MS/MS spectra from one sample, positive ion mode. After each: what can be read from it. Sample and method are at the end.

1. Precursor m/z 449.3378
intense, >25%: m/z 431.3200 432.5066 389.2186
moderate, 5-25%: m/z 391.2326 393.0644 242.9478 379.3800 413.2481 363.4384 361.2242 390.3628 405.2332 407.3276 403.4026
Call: Ion formula probably C26H45N2O4+. Elutes at 670 s.

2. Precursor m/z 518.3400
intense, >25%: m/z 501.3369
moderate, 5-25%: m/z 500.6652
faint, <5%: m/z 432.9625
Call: Ion formula probably C30H49NO4P+. This ion alone may not settle the call. Elutes at 686 s.
Peak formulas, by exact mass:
  501.3369 = C30H48NO3P+•

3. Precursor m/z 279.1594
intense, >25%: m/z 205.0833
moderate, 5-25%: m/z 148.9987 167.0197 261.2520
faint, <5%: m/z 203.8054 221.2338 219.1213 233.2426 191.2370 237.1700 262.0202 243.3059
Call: The ion is C16H23O4+. A better scan would help confirm this. Some main peaks are unassigned, so the spectrum may be mixed. Elutes at 688 s.

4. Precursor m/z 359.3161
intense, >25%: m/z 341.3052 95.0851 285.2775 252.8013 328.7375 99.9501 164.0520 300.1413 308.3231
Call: Likely the lipid MG 18:0 (C21H42O4, [M+H]+). Elutes at 698 s.
Peak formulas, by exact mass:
  95.0851 = C7H11+
  285.2775 = C18H37O2+ (loss of C3H6O2)
  341.3052 = C21H41O3+ (loss of H2O)

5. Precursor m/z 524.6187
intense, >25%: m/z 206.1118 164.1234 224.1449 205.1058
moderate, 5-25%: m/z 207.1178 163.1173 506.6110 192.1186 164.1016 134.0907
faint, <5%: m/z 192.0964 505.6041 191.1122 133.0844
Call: Reads as inorganic or metal-containing ion. A better scan would help confirm this. Elutes at 704 s.

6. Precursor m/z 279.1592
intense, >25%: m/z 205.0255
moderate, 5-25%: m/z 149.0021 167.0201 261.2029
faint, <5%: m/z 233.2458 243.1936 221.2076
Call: The ion is C16H23O4+. A better scan would help confirm this. Some main peaks are unassigned, so the spectrum may be mixed. Elutes at 708 s.

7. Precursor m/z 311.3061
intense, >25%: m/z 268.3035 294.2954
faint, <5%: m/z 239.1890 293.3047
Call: Ion formula probably C19H39N2O+. Some main peaks are unassigned, so the spectrum may be mixed. Elutes at 714 s.

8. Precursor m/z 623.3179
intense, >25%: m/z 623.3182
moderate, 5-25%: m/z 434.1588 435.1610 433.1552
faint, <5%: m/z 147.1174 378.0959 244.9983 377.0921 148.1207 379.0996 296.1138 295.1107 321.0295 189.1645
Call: Ion formula probably C33H51O7P2+. What was isolated is the M+2 isotope of that ion. Elutes at 722 s.

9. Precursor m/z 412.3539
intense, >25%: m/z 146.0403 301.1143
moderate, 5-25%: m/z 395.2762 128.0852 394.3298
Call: The ion is C23H46N3O3+. A better scan would help confirm this. Elutes at 728 s.

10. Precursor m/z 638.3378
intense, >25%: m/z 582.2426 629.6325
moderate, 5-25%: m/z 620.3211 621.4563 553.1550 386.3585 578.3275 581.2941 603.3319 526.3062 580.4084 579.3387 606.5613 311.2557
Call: Ion formula probably C33H54NO7P2+. This ion alone may not settle the call. Some main peaks are unassigned, so the spectrum may be mixed. Elutes at 734 s.

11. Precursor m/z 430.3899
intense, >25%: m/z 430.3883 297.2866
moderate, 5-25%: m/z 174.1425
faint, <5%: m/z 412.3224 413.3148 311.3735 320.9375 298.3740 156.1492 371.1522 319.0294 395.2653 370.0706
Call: The ion is C25H52NO4+. A better scan would help confirm this. Elutes at 746 s.

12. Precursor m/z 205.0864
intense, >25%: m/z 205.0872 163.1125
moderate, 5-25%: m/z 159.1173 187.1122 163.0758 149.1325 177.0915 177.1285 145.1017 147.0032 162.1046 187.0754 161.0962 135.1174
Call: Ion formula probably C12H13O3+. A better scan would help confirm this. Elutes at 750 s.

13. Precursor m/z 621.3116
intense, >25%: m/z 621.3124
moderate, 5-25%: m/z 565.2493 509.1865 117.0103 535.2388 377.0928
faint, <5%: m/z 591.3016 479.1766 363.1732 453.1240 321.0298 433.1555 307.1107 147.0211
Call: Ion C33H51O7P2+, likely [M+H]+ of C33H50O7P2; structure open. A better scan would help confirm this. Elutes at 769 s.
Peak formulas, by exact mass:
  147.0211 = C5H8O3P+
  363.1732 = C20H28O4P+
  377.0928 = C15H23O7P2+
  433.1555 = C19H31O7P2+
  453.1240 = C21H27O7P2+
  479.1766 = C24H33O6P2+
  509.1865 = C25H35O7P2+
  535.2388 = C28H41O6P2+ (loss of C5H10O)
  565.2493 = C29H43O7P2+ (loss of C4H8)
  591.3016 = C32H49O6P2+ (loss of CH2O)
  621.3124 = C33H51O7P2+ precursor
Candidates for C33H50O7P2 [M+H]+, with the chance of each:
  CC(C)(C)c1ccc(OP2OCC3(CO2)COP(=O)(Oc2ccc(C(C)(C)C)cc2C(C)(C)C)OC3)c(C(C)(C)C)c1, p=0.29
  CC(C)(C)c1ccc(OP2(=O)OCC3(CO2)COP(=O)(c2ccc(C(C)(C)C)cc2C(C)(C)C)OC3)c(C(C)(C)C)c1 (in silico), p=0.03
  something else, p=0.68

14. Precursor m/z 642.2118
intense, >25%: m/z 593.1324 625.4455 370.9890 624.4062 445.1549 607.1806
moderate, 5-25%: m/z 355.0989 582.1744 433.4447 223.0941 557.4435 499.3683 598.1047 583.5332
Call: Reads as siloxane background ion. A better scan would help confirm this. Elutes at 791 s.

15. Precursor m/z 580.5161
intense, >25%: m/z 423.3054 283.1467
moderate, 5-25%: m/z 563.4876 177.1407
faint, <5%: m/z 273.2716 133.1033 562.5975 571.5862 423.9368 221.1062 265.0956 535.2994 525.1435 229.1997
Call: Ion formula probably C32H70NO7+. A better scan would help confirm this. Some main peaks are unassigned, so the spectrum may be mixed. Elutes at 795 s.

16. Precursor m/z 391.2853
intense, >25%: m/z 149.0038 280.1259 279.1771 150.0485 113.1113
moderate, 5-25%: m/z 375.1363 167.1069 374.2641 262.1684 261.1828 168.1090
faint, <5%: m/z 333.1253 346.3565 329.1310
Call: Ion formula probably C24H39O4+. A better scan would help confirm this. Some main peaks are unassigned, so the spectrum may be mixed. Elutes at 805 s.

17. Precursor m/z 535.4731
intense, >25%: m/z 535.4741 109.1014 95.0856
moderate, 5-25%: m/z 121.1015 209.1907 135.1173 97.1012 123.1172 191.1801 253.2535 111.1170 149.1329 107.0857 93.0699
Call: Ion formula probably C34H63O4+. Elutes at 808 s.
Peak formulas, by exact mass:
  93.0699 = C7H9+
  95.0856 = C7H11+
  97.1012 = C7H13+
  107.0857 = C8H11+
  109.1014 = C8H13+
  111.1170 = C8H15+
  121.1015 = C9H13+
  123.1172 = C9H15+
  135.1173 = C10H15+
  149.1329 = C11H17+
  191.1801 = C14H23+
  209.1907 = C14H25O+
  253.2535 = C17H33O+
  535.4741 = C34H63O4+ precursor

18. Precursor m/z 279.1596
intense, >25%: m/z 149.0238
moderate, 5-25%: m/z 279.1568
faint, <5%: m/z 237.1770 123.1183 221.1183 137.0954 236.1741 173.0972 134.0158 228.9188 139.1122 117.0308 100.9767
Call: [M+H]+ of C16H22O4; a weak lead is Dibutyl phthalate, CCCCOC(=O)c1ccccc1C(=O)OCCCC or something close to it. Elutes at 808 s.
Peak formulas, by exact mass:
  149.0238 = C8H5O3+
  279.1568 = C16H23O4+ precursor
Candidates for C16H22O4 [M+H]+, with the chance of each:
  Dibutyl phthalate, CCCCOC(=O)c1ccccc1C(=O)OCCCC, p=0.51
  Diisobutyl phthalate, CC(C)COC(=O)c1ccccc1C(=O)OCC(C)C, p=0.07
  MEHP, CCCCC(CC)COC(=O)c1ccccc1C(=O)O, p=0.05
  something else, p=0.37

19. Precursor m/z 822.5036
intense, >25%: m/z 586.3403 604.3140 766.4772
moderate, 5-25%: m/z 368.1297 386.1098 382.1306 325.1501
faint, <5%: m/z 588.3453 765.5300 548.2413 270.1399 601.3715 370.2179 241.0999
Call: Ion C48H69N3NaO7+, likely [M+Na]+ of C48H69N3O7; structure open. A better scan would help confirm this. Elutes at 814 s.
Peak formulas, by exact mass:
  368.1297 = C24H18NO3+
  586.3403 = C37H45N3NaO2+
  604.3140 = C36H43N3NaO4+
Candidates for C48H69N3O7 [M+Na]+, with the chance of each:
  CC(C)(C)c1cc(Cn2c(=O)n(Cc3cc(C(C)(C)C)c(O)c(C(C)(C)C)c3)c(=O)n(Cc3cc(C(C)(C)C)c(O)c(C(C)(C)CO)c3)c2=O)cc(C(C)(C)C)c1O (in silico), p=0.05
  CC(C)(C)c1cc(Cn2c(=O)n(Cc3cc(C(C)(C)C)c(O)c(C(C)(C)C)c3)c(=O)n(C(O)c3cc(C(C)(C)C)c(O)c(C(C)(C)C)c3)c2=O)cc(C(C)(C)C)c1O (in silico), p=0.03
  CC(C)(C)c1cc(Cn2c(=O)n(Cc3cc(C(C)(C)C)c(O)c(C(C)(C)C)c3)c(=O)n(Cc3cc(C(C)(C)C)c(O)c(C(C)(C)C)c3O)c2=O)cc(C(C)(C)C)c1O (in silico), p=0.03
  something else, p=0.89

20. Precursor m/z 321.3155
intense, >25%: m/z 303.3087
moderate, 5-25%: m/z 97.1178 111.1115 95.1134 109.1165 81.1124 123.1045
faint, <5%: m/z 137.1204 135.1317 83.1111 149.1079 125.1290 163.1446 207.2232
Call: The ion is C22H41O+. A better scan would help confirm this. Elutes at 823 s.

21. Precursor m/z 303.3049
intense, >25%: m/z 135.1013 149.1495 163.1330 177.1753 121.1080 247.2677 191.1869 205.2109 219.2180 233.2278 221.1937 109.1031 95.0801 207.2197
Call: The ion is C22H39+. A better scan would help confirm this. Elutes at 826 s.

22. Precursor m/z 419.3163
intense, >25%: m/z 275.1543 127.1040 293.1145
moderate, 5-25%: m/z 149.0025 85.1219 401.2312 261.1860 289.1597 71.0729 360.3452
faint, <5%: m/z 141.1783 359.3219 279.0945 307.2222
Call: Ion formula probably C26H43O4+. A better scan would help confirm this. Some main peaks are unassigned, so the spectrum may be mixed. Elutes at 827 s.

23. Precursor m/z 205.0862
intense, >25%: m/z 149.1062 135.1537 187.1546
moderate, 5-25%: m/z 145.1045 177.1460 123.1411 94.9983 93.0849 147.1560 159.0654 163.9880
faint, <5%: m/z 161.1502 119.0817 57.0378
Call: The ion is C12H13O3+. A better scan would help confirm this. Some main peaks are unassigned, so the spectrum may be mixed. Elutes at 828 s.

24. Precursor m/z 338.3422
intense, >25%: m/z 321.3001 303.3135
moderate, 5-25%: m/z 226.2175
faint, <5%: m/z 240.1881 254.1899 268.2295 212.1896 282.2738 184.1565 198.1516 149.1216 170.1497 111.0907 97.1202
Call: Ion formula probably C22H44NO+. Elutes at 830 s.

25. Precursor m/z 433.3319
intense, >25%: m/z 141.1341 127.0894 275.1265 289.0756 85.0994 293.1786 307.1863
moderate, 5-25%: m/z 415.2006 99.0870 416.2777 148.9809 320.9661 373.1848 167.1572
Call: Ion formula probably C27H45O4+. A better scan would help confirm this. Some main peaks are unassigned, so the spectrum may be mixed. Elutes at 832 s.

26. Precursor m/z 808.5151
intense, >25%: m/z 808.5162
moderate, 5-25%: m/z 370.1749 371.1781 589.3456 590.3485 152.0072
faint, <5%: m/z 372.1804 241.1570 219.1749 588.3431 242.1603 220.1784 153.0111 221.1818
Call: Ion formula probably C48H69N3NaO6+. What was isolated is the M+2 isotope of that ion. Elutes at 853 s.

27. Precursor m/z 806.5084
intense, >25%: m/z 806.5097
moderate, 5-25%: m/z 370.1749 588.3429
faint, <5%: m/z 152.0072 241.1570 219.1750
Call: [M+Na]+ of C48H69N3O6; a weak lead is CC(C)Cc1cc(Cn2c(=O)n(Cc3cc(CC(C)C)c(O)c(C(C)(C)C)c3)c(=O)n(Cc3cc(CC(C)C)c(O)c(C(C)(C)C)c3)c2=O)cc(C(C)(C)C)c1O or something close to it. Class: Benzene and substituted derivatives. Elutes at 857 s.
Peak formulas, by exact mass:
  152.0072 = C3H3N3NaO3+
  219.1750 = C15H23O+
  241.1570 = C15H22NaO+
  806.5097 = C48H69N3NaO6+ precursor
Candidates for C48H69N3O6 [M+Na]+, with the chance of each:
  Irganox 3114, CC(C)(C)c1cc(Cn2c(=O)n(Cc3cc(C(C)(C)C)c(O)c(C(C)(C)C)c3)c(=O)n(Cc3cc(C(C)(C)C)c(O)c(C(C)(C)C)c3)c2=O)cc(C(C)(C)C)c1O, p=0.30
  CC(C)Cc1cc(Cn2c(=O)n(Cc3cc(CC(C)C)c(O)c(C(C)(C)C)c3)c(=O)n(Cc3cc(CC(C)C)c(O)c(C(C)(C)C)c3)c2=O)cc(C(C)(C)C)c1O, p=0.03
  something else, p=0.67

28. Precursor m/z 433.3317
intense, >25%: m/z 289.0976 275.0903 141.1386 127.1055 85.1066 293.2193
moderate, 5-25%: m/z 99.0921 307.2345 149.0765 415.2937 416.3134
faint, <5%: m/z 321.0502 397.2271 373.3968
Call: Ion formula probably C27H45O4+. A better scan would help confirm this. Some main peaks are unassigned, so the spectrum may be mixed. Elutes at 860 s.

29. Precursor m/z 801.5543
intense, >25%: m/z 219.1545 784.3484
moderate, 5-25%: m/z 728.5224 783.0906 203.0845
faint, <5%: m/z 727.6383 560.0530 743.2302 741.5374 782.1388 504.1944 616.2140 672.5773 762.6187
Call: Ion formula probably C48H73N4O6+. This ion alone may not settle the call. Some main peaks are unassigned, so the spectrum may be mixed. Elutes at 868 s.

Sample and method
Sample origin: Homo sapiens
Instrument: LTQ Velos ETD
Material: cerebrospinal fluid
Clinical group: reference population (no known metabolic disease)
Method: lipidomics LC-MS/MS positive mode
Dataset: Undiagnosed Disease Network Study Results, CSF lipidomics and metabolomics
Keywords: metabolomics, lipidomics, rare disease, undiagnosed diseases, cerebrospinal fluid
